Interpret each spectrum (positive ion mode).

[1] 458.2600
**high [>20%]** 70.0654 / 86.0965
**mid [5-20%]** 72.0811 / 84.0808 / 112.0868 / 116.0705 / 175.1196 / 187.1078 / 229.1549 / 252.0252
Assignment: Best ion formula, uncertain: C20H36N5O7+. This spectrum alone may not be enough to confirm it. RT 113 s.
Peak assignments: 252.0252 C9H6N3O6+; 229.1549 C11H21N2O3+; 187.1078 C8H15N2O3+; 175.1196 C6H15N4O2+; 116.0705 C5H10NO2+; 112.0868 C5H10N3+; 86.0965 C5H12N+; 84.0808 C5H10N+; 72.0811 C4H10N+; 70.0654 C4H8N+

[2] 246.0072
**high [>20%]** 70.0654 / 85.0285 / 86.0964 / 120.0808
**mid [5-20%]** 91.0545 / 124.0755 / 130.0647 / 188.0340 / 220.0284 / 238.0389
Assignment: Small ions: 91.0545 C7H7+, 85.0285 C4H5O2+. RT 114 s.

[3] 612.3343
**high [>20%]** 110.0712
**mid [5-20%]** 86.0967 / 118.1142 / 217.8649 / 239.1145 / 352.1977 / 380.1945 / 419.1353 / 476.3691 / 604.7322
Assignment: Best ion formula, uncertain: C27H46N7O9+. This spectrum alone may not be enough to confirm it. RT 120 s.
Peak assignments: 380.1945 C19H28N2O6+•; 239.1145 C10H15N4O3+; 110.0712 C5H8N3+; 86.0967 C5H12N+

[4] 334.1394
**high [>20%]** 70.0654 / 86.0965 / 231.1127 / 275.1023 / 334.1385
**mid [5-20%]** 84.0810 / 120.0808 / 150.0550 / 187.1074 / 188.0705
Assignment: C16H20N3O5+; most likely C16H19N3O5 as [M+H]+. No structure assigned. RT 123 s.
Peak assignments: 334.1385 precursor; 275.1023 C14H15N2O4+ (C2H5NO lost); 231.1127 C13H15N2O2+; 188.0705 C11H10NO2+; 187.1074 C8H15N2O3+; 150.0550 C8H8NO2+; 120.0808 C8H10N+; 86.0965 C5H12N+; 84.0810 C5H10N+; 70.0654 C4H8N+

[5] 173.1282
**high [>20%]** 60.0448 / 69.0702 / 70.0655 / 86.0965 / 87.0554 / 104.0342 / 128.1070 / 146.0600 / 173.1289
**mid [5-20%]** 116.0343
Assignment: Best ion formula, uncertain: C8H17N2O2+. RT 127 s.
Peak assignments: 173.1289 precursor; 128.1070 C7H14NO+ (CH3NO lost); 87.0554 C3H7N2O+ (C5H10O lost); 86.0965 C5H12N+ (C3H5NO2 lost); 70.0655 C4H8N+; 69.0702 C5H9+; 60.0448 C2H6NO+

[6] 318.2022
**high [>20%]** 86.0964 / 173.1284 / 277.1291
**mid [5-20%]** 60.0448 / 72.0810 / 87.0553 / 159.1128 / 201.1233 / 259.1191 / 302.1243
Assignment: Tentatively Ser-Val-Leu, CC(C)CC(NC(=O)C(NC(=O)C(N)CO)C(C)C)C(=O)O or a related isomer (C14H27N3O5, [M+H]+). Likely class: Carboxylic acids and derivatives. RT 128 s.
Peak assignments: 201.1233 C9H17N2O3+; 173.1284 C8H17N2O2+; 159.1128 C7H15N2O2+; 87.0553 C3H7N2O+; 86.0964 C5H12N+; 72.0810 C4H10N+; 60.0448 C2H6NO+
Candidates for C14H27N3O5 [M+H]+, with the chance of each: 0.20 Ser-Val-Ile, CCC(C)C(NC(=O)C(NC(=O)C(N)CO)C(C)C)C(=O)O; 0.15 Ser-Val-Leu, CC(C)CC(NC(=O)C(NC(=O)C(N)CO)C(C)C)C(=O)O; 0.07 Ser-Leu-Val, CC(C)CC(NC(=O)C(N)CO)C(=O)NC(C(=O)O)C(C)C; 0.58 none of these

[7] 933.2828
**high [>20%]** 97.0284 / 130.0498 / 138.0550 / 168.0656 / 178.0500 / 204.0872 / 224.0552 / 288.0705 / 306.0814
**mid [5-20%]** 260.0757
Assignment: Small ions: 168.0656 C8H10NO3+, 138.0550 C7H8NO2+, 130.0498 C5H8NO3+, 97.0284 C5H5O2+. RT 137 s.

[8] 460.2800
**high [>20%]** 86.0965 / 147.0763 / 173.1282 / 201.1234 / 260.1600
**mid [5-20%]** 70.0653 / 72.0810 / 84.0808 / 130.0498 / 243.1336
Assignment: Tentative formulas, best first: C25H38N3O5+ (100% of fragment height). The first would be C25H37N3O5 as [M+H]+. If C25H38N3O5+: fragments: 260.1600 C11H22N3O4+, 243.1336 C11H19N2O4+, 201.1234 C9H17N2O3+, 173.1282 C8H17N2O2+, 147.0763 C5H11N2O3+, 130.0498 C5H8NO3+, 86.0965 C5H12N+, 84.0808 C5H10N+, 72.0810 C4H10N+, 70.0653 C4H8N+. RT 147 s.

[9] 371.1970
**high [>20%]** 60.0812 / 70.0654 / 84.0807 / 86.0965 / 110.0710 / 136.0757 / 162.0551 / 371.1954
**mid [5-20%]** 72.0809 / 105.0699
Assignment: C21H27N2O4+; most likely C21H27N2O4 as [M]+. No structure assigned. RT 152 s.
Peak assignments: 371.1954 precursor; 162.0551 C9H8NO2+; 136.0757 C8H10NO+; 105.0699 C8H9+; 86.0965 C5H12N+; 84.0807 C5H10N+; 72.0809 C4H10N+; 70.0654 C4H8N+; 60.0812 C3H10N+
Candidates for C21H27N2O4 [M]+, with the chance of each: 0.19 C[N+](C)(C)C(Cc1ccccc1)C(=O)NC(Cc1ccc(O)cc1)C(=O)O (in silico); 0.81 none of these

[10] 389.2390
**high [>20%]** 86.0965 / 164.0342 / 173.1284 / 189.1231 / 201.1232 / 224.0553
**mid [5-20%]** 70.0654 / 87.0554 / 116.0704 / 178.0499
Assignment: C17H33N4O6+; most likely C17H32N4O6 as [M+H]+. No structure assigned. Likely class: Polypeptides. RT 154 s.
Peak assignments: 201.1232 C9H17N2O3+; 189.1231 C8H17N2O3+; 178.0499 C9H8NO3+; 173.1284 C8H17N2O2+; 164.0342 C8H6NO3+; 116.0704 C5H10NO2+; 87.0554 C3H7N2O+; 86.0965 C5H12N+; 70.0654 C4H8N+
Candidates for C17H32N4O6 [M+H]+, with the chance of each: 0.12 CC(C)CC(NC(=O)C(N)CO)C(=O)NC(CC(C)C)C(=O)NCC(=O)O (in silico); 0.03 CCC(C)C(NC(=O)C(N)CO)C(=O)NC(CC(C)C)C(=O)NCC(=O)O (in silico); 0.85 none of these

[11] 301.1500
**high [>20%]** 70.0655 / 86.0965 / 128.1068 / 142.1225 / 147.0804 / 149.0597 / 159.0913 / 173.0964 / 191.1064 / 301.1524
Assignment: Best ion formula, uncertain: C12H21N4O5+. May be an in-source fragment. RT 156 s.
Peak assignments: 301.1524 precursor; 159.0913 C10H11N2+; 149.0597 C9H9O2+; 147.0804 C10H11O+; 142.1225 C8H16NO+; 128.1068 C7H14NO+; 86.0965 C5H12N+; 70.0655 C4H8N+

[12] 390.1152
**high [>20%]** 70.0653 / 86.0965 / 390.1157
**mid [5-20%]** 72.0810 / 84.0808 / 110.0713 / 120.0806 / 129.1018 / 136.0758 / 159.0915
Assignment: Small ions: 159.0915 C10H11N2+, 136.0758 C8H10NO+, 120.0806 C8H10N+, 110.0713 C5H8N3+, 86.0965 C5H12N+, 84.0808 C5H10N+, 72.0810 C4H10N+, 70.0653 C4H8N+. Tentative formulas, best first: C14H20N3O10+ (92% of fragment height). RT 163 s.

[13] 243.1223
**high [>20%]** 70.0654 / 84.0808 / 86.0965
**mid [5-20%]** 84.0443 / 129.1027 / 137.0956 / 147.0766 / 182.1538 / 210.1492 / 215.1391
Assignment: Small ions: 86.0965 C5H12N+, 84.0808 C5H10N+, 84.0443 C4H6NO+, 70.0654 C4H8N+. RT 165 s.

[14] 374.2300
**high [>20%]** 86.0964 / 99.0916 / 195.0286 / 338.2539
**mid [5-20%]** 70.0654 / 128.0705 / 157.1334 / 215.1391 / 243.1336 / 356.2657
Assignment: C17H32N3O6+; most likely C17H31N3O6 as [M+H]+. No structure assigned. RT 170 s.
Peak assignments: 243.1336 C11H19N2O4+; 215.1391 C10H19N2O3+; 195.0286 C9H7O5+; 157.1334 C8H17N2O+; 128.0705 C6H10NO2+; 99.0916 C5H11N2+; 86.0964 C5H12N+; 70.0654 C4H8N+

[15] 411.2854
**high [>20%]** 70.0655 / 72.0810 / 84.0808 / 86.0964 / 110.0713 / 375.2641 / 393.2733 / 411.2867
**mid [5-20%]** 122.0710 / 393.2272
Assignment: Best ion formula, uncertain: C22H39N2O5+. RT 175 s.
Peak assignments: 411.2867 precursor; 393.2733 C22H37N2O4+ (H2O lost); 375.2641 C22H35N2O3+ (2 H2O lost); 86.0964 C5H12N+; 84.0808 C5H10N+; 72.0810 C4H10N+; 70.0655 C4H8N+

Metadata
Organism: Homo sapiens
Acquired on: Q Exactive
Preparation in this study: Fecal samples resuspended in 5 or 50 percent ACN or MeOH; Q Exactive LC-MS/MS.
Sample: extract: 50% methanol; material: feces
Title: Fecal characterization test dataset
